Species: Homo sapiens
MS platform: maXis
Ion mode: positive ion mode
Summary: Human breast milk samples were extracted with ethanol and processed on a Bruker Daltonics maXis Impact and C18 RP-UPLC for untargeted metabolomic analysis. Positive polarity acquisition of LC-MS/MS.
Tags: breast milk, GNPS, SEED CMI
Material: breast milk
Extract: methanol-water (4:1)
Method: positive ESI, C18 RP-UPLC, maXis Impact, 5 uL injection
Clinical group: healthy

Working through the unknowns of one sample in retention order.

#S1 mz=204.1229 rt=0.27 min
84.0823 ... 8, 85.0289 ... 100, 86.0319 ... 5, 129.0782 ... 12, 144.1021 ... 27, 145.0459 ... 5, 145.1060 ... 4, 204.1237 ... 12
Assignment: Composition C9H18NO4+; not identified further. This scan alone may not settle the call.
Annotated peaks: 85.0289 = C4H5O2+ loss of C5H13NO2; 144.1021 = C7H14NO2+ loss of C2H4O2; 204.1237 = C9H18NO4+ precursor

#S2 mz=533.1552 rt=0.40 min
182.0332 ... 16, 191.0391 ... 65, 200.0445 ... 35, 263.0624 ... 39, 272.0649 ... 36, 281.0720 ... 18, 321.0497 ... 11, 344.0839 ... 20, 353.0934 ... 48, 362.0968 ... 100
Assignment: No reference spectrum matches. Candidate ion formulas, none certain: C20H29N4O11S+ (97% of fragment height). Precursor loses C6H12O6 to 353.0934.

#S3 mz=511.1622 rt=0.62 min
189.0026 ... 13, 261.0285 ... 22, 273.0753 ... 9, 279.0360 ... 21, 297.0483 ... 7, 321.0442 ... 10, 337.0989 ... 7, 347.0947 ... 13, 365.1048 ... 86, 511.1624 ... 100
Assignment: Likely formula C18H32O15 ([M+Na]+, ion C18H32NaO15+). Likely class: Organooxygen compounds.
Annotated peaks: 189.0026 = C6H5O7+; 273.0753 = C15H13O5+; 279.0360 = C9H11O10+; 321.0442 = C9H14NaO11+ loss of C9H18O4; 337.0989 = C9H21O13+ loss of C9H11NaO2; 347.0947 = C12H20NaO10+ loss of C6H12O5; 365.1048 = C12H22NaO11+ loss of C6H10O4; 511.1624 = C18H32NaO15+ precursor

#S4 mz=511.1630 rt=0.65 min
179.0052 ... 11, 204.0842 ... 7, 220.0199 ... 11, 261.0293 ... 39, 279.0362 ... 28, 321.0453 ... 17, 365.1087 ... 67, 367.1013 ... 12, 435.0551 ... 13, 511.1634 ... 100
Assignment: Likely formula C18H32O15 ([M+Na]+, ion C18H32NaO15+). This scan alone may not settle the call.
Annotated peaks: 279.0362 = C9H11O10+; 365.1087 = C14H21O11+ loss of C4H11NaO4; 511.1634 = C18H32NaO15+ precursor

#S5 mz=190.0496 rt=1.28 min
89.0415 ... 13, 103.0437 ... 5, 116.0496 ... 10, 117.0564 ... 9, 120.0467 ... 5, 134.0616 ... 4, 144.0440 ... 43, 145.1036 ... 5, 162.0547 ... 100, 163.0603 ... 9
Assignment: [M+H]+ of C10H7NO3, probably Kynurenic acid, O=C(O)c1cc(=O)c2ccccc2[nH]1. This scan alone may not settle the call.
Annotated peaks: 116.0496 = C8H6N+ loss of C2H2O3; 144.0440 = C9H6NO+ loss of CH2O2; 162.0547 = C9H8NO2+ loss of CO
Chance of each structure for C10H7NO3 [M+H]+: Kynurenic acid, O=C(O)c1cc(=O)c2ccccc2[nH]1: 76%; 8-hydroxy-2-quinolinecarboxylic acid, O=C(O)c1ccc2cccc(O)c2n1: 3%; something else: 21%

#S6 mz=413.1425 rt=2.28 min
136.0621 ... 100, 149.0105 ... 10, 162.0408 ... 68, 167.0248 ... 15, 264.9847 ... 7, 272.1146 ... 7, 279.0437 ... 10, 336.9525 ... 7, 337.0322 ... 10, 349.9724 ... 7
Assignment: [M+H]+ of C15H20N6O8; best candidate, uncertain: N6-Threonylcarbamoyladenosine, CC(O)C(NC(=O)Nc1ncnc2c1ncn2C1OC(CO)C(O)C1O)C(=O)O. Likely class: Purine nucleosides.
Annotated peaks: 136.0621 = C5H6N5+; 162.0408 = C6H4N5O+; 272.1146 = C13H14N5O2+ loss of C2H7NO6
Chance of each structure for C15H20N6O8 [M+H]+: N6-Threonylcarbamoyladenosine, CC(O)C(NC(=O)Nc1ncnc2c1ncn2C1OC(CO)C(O)C1O)C(=O)O: 70%; CC(O)C(NC(=O)Nc1ncnc2c1ncn2C1(CO)OCC(O)C1O)C(=O)O: 4%; CC(O)C(NC(=O)Nc1nc2cncnc2n1C1OC(CO)C(O)C1O)C(=O)O: 4%; CC(O)C(NC(=O)Nc1ncnc2c1ncn2C1(O)COC(CO)C1O)C(=O)O: 4%; CC(O)C(N)C(=O)OC(=O)Nc1ncnc2c1ncn2C1OC(CO)C(O)C1O: 4%; something else: 14%

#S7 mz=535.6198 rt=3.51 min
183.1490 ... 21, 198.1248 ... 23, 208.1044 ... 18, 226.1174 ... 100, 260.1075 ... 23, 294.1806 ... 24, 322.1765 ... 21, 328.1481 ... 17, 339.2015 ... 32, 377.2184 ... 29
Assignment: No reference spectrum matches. Formula: undetermined.

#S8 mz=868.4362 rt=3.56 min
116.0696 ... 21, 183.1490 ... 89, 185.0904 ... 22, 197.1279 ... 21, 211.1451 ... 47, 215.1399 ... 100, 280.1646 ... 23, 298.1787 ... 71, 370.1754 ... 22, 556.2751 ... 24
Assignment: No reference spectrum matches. Formula: undetermined.
